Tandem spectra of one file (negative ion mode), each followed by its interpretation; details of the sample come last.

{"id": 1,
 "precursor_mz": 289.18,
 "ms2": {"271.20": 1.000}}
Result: Best ion formula, uncertain: C15H29O3S-. A better scan would help confirm this. tR 71.0 min. Collision energy 35.

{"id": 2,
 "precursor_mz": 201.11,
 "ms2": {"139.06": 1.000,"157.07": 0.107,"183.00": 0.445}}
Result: Best ion formula, uncertain: C10H17O4-. The call may need more than this one scan. tR 55.4 min. Collision energy 35.

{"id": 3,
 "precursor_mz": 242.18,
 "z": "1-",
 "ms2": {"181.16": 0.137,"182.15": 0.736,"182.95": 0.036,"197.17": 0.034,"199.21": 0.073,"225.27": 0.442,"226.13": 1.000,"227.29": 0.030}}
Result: Best ion formula, uncertain: C13H24NO3-. The call may need more than this one scan. tR 62.7 min. Collision energy 35.

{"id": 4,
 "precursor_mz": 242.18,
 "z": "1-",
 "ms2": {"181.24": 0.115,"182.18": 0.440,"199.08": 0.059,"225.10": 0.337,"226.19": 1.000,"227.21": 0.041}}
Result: Best ion formula, uncertain: C13H24NO3-. The call may need more than this one scan. tR 62.7 min. Collision energy 35.

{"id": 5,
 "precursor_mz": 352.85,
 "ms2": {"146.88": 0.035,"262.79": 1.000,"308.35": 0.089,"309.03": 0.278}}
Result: Reads as inorganic or metal-containing ion. A better scan would help confirm this. tR 5.2 min. Collision energy 35.

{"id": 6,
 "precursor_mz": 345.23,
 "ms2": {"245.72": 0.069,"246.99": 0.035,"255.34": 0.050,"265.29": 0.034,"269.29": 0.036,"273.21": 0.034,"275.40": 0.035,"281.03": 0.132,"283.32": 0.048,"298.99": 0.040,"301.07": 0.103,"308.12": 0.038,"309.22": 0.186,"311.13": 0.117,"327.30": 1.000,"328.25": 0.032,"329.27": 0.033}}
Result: Best ion formula, uncertain: C18H33O6-. The call may need more than this one scan. tR 69.4 min. Collision energy 35.

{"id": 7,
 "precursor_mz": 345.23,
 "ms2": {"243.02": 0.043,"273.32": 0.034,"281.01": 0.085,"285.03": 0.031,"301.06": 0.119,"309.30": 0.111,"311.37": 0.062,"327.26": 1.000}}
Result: Best ion formula, uncertain: C18H33O6-. The call may need more than this one scan. tR 70.4 min. Collision energy 35.

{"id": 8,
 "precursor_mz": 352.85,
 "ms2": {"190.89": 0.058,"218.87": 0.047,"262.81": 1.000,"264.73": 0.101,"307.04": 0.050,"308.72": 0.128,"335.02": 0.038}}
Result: Reads as inorganic or metal-containing ion. A better scan would help confirm this. tR 5.2 min. Collision energy 35.

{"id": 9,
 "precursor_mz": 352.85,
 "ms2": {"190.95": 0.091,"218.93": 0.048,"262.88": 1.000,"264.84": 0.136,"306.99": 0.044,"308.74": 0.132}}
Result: Reads as inorganic or metal-containing ion. A better scan would help confirm this. tR 6.6 min. Collision energy 35.

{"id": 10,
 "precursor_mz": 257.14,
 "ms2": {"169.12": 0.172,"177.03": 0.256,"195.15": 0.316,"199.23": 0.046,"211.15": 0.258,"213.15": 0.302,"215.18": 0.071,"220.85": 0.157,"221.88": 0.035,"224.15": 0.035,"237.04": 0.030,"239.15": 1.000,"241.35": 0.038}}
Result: Best ion formula, uncertain: C13H21O5-. The call may need more than this one scan. tR 54.5 min. Collision energy 35.

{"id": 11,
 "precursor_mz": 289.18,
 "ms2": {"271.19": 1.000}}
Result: Best ion formula, uncertain: C15H29O3S-. A better scan would help confirm this. tR 70.9 min. Collision energy 35.

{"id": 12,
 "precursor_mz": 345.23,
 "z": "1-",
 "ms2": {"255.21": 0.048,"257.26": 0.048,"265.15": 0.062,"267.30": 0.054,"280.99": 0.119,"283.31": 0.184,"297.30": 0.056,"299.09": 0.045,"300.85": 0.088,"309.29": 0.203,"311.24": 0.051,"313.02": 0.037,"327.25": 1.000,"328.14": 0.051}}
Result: Best ion formula, uncertain: C18H33O6-. The call may need more than this one scan. tR 68.0 min. Collision energy 35.

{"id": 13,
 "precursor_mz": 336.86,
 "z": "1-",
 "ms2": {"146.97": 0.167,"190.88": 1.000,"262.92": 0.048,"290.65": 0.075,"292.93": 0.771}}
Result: Reads as inorganic or metal-containing ion. A better scan would help confirm this. tR 5.2 min. Collision energy 35.

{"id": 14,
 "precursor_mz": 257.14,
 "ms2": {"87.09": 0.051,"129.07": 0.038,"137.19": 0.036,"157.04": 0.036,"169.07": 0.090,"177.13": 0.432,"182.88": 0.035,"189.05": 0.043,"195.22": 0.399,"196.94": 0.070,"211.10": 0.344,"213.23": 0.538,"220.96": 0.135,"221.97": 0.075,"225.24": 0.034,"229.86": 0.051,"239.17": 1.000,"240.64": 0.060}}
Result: Best ion formula, uncertain: C13H21O5-. The call may need more than this one scan. tR 54.6 min. Collision energy 35.

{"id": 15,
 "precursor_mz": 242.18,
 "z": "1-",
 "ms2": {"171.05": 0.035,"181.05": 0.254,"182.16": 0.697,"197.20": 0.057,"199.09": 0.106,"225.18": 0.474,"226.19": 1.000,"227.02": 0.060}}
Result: Best ion formula, uncertain: C13H24NO3-. The call may need more than this one scan. tR 62.7 min. Collision energy 35.

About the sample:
MS platform: LTQ-FT (Thermo Fisher Scientific)
Run details: blank injection
Data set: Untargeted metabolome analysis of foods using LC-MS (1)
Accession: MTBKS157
